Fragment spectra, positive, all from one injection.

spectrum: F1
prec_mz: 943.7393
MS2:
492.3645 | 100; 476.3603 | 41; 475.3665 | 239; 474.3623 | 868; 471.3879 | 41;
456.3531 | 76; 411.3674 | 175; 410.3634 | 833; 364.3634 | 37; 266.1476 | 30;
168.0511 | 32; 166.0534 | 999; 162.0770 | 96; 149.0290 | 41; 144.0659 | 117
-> Small ions: 162.0770 C7H8N5+, 144.0659 C6H10NO3+. No formula scored well. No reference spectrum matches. Elutes at 551 s.

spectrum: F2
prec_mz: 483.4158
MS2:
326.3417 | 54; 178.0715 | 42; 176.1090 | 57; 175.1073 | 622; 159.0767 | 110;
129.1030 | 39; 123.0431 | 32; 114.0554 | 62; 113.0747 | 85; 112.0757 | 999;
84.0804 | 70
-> Tentatively 2,4-bis(dodecanoylamino)butanoic acid, CCCCCCCCCCCC(=O)NCCC(NC(=O)CCCCCCCCCCC)C(=O)O or a related isomer (C28H54N2O4, [M+H]+). (p = 0.50). Elutes at 553 s.
Annotated peaks: 326.3417 = C21H44NO+ | 175.1073 = C7H15N2O3+ | 159.0767 = C6H11N2O3+ | 114.0554 = C5H8NO2+ | 112.0757 = C6H10NO+ | 84.0804 = C5H10N+

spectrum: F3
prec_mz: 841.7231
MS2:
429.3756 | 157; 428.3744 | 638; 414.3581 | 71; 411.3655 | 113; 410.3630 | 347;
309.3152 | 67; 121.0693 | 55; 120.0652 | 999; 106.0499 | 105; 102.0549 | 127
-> Small ions: 120.0652 C4H10NO3+, 106.0499 C3H8NO3+, 102.0549 C4H8NO2+. No formula scored well. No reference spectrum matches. Elutes at 556 s.

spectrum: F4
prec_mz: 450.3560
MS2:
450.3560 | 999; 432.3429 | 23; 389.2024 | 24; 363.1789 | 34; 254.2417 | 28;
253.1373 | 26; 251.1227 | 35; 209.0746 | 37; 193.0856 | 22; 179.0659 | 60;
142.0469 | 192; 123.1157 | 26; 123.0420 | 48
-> Tentative composition C25H49NNaO4+. (p = 0.56). Elutes at 558 s.
Annotated peaks: 450.3560 = C25H49NNaO4+ precursor | 432.3429 = C25H47NNaO3+ (H2O lost) | 142.0469 = C4H9NNaO3+ | 123.1157 = C9H15+

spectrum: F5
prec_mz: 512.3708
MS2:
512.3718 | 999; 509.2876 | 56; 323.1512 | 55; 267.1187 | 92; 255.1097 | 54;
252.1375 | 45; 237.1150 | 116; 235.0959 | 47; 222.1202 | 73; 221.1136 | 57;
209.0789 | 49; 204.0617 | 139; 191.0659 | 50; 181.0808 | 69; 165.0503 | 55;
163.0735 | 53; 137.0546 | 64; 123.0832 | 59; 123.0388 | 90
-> The ion is C30H51NNaO4+. Another ion of the same compound would help confirm this. Elutes at 563 s.

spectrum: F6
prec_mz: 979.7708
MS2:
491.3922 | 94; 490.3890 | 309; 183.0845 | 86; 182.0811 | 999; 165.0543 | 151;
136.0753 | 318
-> Likely formula C30H51NO4 ([2M+H]+, ion C60H103N2O8+). Likely class: Carboxylic acids and derivatives. Another ion of the same compound would help confirm this. (p = 0.82). Elutes at 564 s.
Annotated peaks: 490.3890 = C30H52NO4+ | 182.0811 = C9H12NO3+ | 165.0543 = C9H9O3+ | 136.0753 = C8H10NO+

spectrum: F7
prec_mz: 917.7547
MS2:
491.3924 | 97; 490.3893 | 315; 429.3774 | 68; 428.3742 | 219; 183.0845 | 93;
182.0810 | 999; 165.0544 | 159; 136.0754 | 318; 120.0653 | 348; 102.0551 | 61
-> Small ions: 136.0754 C8H10NO+, 120.0653 C4H10NO3+, 102.0551 C4H8NO2+. Commonly read as 136.0754 (tyrosine immonium), though other structures fit. No formula scored well. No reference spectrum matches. Elutes at 564 s.

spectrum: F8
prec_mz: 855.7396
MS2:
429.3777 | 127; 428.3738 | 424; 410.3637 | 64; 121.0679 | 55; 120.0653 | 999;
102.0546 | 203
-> Small ions: 120.0653 C4H10NO3+, 102.0546 C4H8NO2+. No formula scored well. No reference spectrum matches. Elutes at 565 s.

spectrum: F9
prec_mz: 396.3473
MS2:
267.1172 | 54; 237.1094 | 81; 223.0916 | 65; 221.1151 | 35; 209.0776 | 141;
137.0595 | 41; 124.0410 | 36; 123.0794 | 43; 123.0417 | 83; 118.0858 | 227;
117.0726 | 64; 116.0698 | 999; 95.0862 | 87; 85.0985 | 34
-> Likely formula C24H45NO3 ([M+H]+, ion C24H46NO3+). A better scan would help confirm this. (p = 0.84). Elutes at 566 s.
Annotated peaks: 137.0595 = C8H9O2+ | 123.0794 = C8H11O+ | 118.0858 = C5H12NO2+ | 116.0698 = C5H10NO2+ | 95.0862 = C7H11+

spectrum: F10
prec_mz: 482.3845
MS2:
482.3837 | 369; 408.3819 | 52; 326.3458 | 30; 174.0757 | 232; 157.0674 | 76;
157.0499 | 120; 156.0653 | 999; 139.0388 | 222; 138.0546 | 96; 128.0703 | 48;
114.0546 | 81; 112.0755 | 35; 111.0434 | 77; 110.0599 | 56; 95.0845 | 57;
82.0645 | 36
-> Formula candidates: C28H52NO5+, score 0.88. If C28H52NO5+: main product ions: 408.3819 C26H50NO2+, 174.0757 C7H12NO4+, 157.0499 C7H9O4+, 156.0653 C7H10NO3+, 139.0388 C7H7O3+, 138.0546 C7H8NO2+, 128.0703 C6H10NO2+, 114.0546 C5H8NO2+, 111.0434 C6H7O2+, 110.0599 C6H8NO+, 95.0845 C7H11+. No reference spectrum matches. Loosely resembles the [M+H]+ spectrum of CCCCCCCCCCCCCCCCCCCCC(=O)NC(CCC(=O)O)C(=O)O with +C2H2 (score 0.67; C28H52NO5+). Elutes at 577 s.

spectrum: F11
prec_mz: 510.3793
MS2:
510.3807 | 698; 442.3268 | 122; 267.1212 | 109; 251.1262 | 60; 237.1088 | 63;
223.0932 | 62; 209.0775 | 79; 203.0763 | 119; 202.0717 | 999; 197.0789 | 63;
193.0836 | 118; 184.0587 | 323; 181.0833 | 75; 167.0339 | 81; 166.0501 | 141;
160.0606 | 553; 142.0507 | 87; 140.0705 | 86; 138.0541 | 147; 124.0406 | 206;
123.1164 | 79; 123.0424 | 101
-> Small ions: 160.0606 C6H10NO4+, 140.0705 C7H10NO2+, 123.1164 C9H15+. No formula scored well. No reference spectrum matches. Elutes at 577 s.

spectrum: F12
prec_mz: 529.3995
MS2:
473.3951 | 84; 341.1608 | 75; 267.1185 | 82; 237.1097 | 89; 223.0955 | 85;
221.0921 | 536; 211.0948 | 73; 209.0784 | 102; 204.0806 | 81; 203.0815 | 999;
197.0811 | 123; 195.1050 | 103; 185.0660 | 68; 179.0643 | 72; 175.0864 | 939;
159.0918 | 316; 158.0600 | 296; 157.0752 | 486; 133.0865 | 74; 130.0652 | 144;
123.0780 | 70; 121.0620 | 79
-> Small ions: 159.0918 C10H11N2+, 157.0752 C10H9N2+, 130.0652 C9H8N+. Commonly read as 159.0918 (tryptophan immonium), though other structures fit. No formula scored well. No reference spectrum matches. Elutes at 579 s.

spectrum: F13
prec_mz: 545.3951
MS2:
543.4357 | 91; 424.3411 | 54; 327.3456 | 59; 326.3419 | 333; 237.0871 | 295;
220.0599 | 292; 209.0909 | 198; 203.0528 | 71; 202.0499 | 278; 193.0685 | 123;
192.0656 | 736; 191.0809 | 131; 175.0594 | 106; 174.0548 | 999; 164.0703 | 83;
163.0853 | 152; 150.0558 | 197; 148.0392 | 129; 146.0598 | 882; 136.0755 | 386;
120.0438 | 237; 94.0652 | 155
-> Small ions: 136.0755 C8H10NO+, 94.0652 C6H8N+. Commonly read as 136.0755 (tyrosine immonium), though other structures fit. No formula scored well. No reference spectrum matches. Elutes at 582 s.

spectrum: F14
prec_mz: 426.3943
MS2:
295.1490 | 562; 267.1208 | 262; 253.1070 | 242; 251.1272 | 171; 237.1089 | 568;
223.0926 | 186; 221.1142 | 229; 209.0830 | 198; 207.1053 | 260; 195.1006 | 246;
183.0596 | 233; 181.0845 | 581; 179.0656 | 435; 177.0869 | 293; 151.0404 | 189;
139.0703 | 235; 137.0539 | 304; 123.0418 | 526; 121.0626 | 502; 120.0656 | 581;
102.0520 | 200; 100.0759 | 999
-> Tentative composition C26H52NO3+. Elutes at 582 s.

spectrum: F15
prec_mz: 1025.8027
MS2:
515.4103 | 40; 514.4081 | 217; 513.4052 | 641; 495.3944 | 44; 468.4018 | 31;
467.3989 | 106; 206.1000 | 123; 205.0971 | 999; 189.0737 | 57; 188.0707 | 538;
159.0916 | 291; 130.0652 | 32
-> Likely formula C32H52N2O3 ([2M+H]+, ion C64H105N4O6+). Another ion of the same compound would help confirm this. (p = 0.74). Elutes at 587 s.
Annotated peaks: 513.4052 = C32H53N2O3+ | 495.3944 = C32H51N2O2+ | 467.3989 = C31H51N2O+ | 205.0971 = C11H13N2O2+ | 188.0707 = C11H10NO2+ | 159.0916 = C10H11N2+

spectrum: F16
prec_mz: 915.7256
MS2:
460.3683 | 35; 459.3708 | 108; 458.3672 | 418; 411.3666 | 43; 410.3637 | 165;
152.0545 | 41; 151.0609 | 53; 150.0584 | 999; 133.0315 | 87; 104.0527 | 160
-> Likely formula C26H51NO3S ([2M+H]+, ion C52H103N2O6S2+). Another ion of the same compound would help confirm this. (p = 0.85). Elutes at 590 s.
Annotated peaks: 458.3672 = C26H52NO3S+ | 410.3637 = C25H48NO3+ | 152.0545 = C4H10NO5+ | 150.0584 = C5H12NO2S+ | 133.0315 = C5H9O2S+ | 104.0527 = C4H10NS+

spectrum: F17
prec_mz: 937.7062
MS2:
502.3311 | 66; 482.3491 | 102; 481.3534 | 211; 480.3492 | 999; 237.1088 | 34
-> Likely formula C26H51NO3S ([2M+Na]+, ion C52H102N2NaO6S2+). Another ion of the same compound would help confirm this. (p = 0.88). Elutes at 592 s.

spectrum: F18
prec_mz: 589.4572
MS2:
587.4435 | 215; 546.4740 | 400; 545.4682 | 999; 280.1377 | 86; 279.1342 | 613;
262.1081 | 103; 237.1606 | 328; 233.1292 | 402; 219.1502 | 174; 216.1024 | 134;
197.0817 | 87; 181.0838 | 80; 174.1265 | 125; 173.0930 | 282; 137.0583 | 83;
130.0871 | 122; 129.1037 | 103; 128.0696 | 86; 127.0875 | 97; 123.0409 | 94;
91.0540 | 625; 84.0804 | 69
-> Small ions: 91.0540 C7H7+, 84.0804 C5H10N+. Commonly read as 91.0540 (benzyl or tropylium), though other structures fit. No formula scored well. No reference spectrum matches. Elutes at 593 s.

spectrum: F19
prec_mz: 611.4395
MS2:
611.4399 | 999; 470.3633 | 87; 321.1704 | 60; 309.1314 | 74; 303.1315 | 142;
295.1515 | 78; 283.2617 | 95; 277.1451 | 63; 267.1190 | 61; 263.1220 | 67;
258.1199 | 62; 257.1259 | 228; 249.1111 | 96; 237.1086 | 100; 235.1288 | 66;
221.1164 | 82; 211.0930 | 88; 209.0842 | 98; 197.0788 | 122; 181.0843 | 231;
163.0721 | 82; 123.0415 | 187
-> No formula scored well. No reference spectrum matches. Elutes at 594 s.

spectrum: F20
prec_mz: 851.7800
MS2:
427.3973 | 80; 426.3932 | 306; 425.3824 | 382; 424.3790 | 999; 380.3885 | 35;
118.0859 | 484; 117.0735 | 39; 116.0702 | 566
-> Tentative composition C52H103N2O6+. A better scan would help confirm this. (p = 0.79). Elutes at 598 s.
Possible structures for C26H51NO3 [2M+H]+ (probability): 4-(docosanoylamino)butanoic acid, CCCCCCCCCCCCCCCCCCCCCC(=O)NCCCC(=O)O (in silico), p=0.12 | something else, p=0.88
Annotated peaks: 426.3932 = C26H52NO3+ | 424.3790 = C26H50NO3+ | 118.0859 = C5H12NO2+ | 116.0702 = C5H10NO2+

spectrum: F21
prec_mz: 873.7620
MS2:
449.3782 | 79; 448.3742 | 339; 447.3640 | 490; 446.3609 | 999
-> Tentative composition C52H102N2NaO6+. Another ion of the same compound would help confirm this. (p = 0.64). Elutes at 598 s.
Annotated peaks: 448.3742 = C26H51NNaO3+

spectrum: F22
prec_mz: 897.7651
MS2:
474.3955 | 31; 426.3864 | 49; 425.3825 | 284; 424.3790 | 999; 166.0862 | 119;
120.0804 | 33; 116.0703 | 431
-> Small ions: 166.0862 C9H12NO2+, 116.0703 C5H10NO2+. No formula scored well. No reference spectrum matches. Elutes at 602 s.

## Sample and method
MS platform: maXis
Study design: Crude synthetic mixtures of N-acyl amides, made with fatty acids of different chain lengths and unsaturation, were analysed by LC-MS/MS. The spectra serve as reference standards for reverse metabolomics searches of public datasets. There is no biological comparison.
Method: LC-MS/MS positive mode, maXis Q-ToF
Material: synthetic N-acyl amide mixture from C21:0 fatty acid
Run type: standard
Title: Synthetic mixtures of acyl amides
